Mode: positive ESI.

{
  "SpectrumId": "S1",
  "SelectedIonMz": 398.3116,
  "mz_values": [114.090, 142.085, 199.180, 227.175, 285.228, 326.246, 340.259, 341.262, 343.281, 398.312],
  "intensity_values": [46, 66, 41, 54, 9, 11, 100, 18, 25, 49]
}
No formula scored well. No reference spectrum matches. Retention time: 352 s.

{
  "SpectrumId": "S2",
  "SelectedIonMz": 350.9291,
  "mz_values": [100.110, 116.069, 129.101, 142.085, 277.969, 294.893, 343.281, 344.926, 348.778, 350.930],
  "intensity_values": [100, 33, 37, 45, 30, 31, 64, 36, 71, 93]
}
By mass alone: 116.069 C5H10NO2+, 100.110 C6H14N+. No formula scored well. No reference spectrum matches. Retention time: 354 s.

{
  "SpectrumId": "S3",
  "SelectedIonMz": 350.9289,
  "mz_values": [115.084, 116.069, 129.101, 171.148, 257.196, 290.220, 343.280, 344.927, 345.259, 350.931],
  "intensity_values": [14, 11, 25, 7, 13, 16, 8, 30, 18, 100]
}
By mass alone: 116.069 C5H10NO2+, 115.084 C5H11N2O+. No formula scored well. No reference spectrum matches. Retention time: 363 s.

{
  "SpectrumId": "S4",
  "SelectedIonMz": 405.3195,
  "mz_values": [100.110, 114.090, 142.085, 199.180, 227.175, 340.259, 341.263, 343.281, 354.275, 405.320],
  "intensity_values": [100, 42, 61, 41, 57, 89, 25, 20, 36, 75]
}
By mass alone: 100.110 C6H14N+. Ranked ion formulas (unconfirmed): C23H41N4O2+ 0.17. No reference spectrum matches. Retention time: 365 s.

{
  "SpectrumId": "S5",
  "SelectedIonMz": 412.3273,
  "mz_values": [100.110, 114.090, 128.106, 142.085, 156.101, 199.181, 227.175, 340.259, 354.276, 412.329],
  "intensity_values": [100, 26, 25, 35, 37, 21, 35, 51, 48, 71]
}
By mass alone: 100.110 C6H14N+. No formula scored well. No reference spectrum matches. Retention time: 385 s.

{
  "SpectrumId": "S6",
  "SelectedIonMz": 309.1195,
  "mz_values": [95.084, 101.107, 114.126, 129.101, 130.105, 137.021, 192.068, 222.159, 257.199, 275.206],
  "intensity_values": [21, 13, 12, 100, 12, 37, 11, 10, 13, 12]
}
By mass alone: 114.126 C7H16N+, 101.107 C5H13N2+. Ranked ion formulas (unconfirmed): C16H16F3N2O+ 0.18. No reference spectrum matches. Retention time: 468 s.

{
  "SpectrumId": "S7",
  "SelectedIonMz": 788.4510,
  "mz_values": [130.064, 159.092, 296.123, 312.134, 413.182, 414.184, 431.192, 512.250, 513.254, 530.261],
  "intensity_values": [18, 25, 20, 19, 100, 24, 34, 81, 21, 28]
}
Likely formula C39H61N7O10 ([M+H]+, ion C39H62N7O10+). Retention time: 469 s.
Peaks:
159.092: C10H11N2+
130.064: C9H8N+

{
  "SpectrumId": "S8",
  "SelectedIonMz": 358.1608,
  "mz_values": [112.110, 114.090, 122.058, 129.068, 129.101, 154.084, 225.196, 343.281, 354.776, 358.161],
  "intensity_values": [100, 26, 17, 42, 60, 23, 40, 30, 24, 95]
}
Best ion formula, uncertain: C18H25NNaO5+. The call may need more than this one scan. Retention time: 472 s.
Peaks:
358.161: precursor
154.084: C8H12NO2+
129.068: C10H9+
114.090: C6H12NO+
112.110: C7H14N+

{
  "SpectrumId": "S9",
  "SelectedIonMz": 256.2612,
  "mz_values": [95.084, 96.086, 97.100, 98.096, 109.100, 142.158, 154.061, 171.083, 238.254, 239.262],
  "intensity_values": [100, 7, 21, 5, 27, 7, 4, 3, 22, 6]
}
Best ion formula, uncertain: C16H34NO+. A better scan would help confirm this. Retention time: 560 s.
Peaks:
142.158: C9H20N+ loss of C7H14O
109.100: C8H13+ loss of C8H21NO
98.096: C6H12N+ loss of C10H22O
97.100: C7H13+ loss of C9H21NO
95.084: C7H11+ loss of C9H23NO

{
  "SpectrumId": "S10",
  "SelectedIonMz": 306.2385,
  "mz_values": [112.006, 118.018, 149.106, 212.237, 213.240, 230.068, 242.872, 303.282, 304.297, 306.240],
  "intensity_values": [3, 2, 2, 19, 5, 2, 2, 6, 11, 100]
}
Best ion formula, uncertain: C17H33NNaO2+. This ion alone may not settle the call. Retention time: 605 s.

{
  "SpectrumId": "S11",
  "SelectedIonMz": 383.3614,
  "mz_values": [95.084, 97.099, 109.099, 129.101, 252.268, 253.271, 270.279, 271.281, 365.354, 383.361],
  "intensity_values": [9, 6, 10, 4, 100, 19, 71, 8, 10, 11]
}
Ranked ion formulas (unconfirmed): C23H47N2O2+ 0.88. The first would be C23H46N2O2 as [M+H]+. Under C23H47N2O2+: main product ions: 270.279 C17H36NO+, 252.268 C17H34N+, 109.099 C8H13+, 97.099 C7H13+, 95.084 C7H11+. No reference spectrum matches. Retention time: 625 s.

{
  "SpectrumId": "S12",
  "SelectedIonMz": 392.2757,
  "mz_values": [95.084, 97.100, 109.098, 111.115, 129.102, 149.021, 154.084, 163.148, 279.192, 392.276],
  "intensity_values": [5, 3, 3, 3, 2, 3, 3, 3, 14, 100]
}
Best ion formula, uncertain: C21H39NNaO4+. Class: Carboxylic acids and derivatives. This ion alone may not settle the call. Retention time: 629 s.
Peaks:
392.276: precursor
163.148: C12H19+
111.115: C8H15+
97.100: C7H13+

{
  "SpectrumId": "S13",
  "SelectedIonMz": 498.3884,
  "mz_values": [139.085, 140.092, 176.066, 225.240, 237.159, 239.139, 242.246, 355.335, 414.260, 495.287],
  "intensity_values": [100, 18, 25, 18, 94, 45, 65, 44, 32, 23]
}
No formula scored well. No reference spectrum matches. Retention time: 631 s.

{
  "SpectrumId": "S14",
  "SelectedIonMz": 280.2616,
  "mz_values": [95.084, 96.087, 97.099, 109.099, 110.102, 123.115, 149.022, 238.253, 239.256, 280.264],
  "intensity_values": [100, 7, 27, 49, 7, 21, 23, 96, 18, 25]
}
Ranked ion formulas (unconfirmed): C18H34NO+ 0.72. Under C18H34NO+: main product ions: 238.253 C16H32N+, 123.115 C9H15+, 109.099 C8H13+, 97.099 C7H13+, 95.084 C7H11+. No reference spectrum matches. Retention time: 633 s.

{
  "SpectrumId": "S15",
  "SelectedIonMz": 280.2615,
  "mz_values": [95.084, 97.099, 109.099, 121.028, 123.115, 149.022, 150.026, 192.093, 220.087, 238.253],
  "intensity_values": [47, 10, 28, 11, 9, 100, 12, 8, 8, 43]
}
Best ion formula, uncertain: C18H34NO+. Retention time: 637 s.
Peaks:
238.253: C16H32N+ loss of C2H2O
123.115: C9H15+ loss of C9H19NO
109.099: C8H13+ loss of C10H21NO
97.099: C7H13+ loss of C11H21NO
95.084: C7H11+ loss of C11H23NO

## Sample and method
Sample origin: Xenorhabdus
Acquired on: impact
Preparation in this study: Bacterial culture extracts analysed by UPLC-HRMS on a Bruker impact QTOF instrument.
Data set: Xenorhabdus Photorhabdus GoetheUni
Tags: Xenorhabdus, Photorhabus
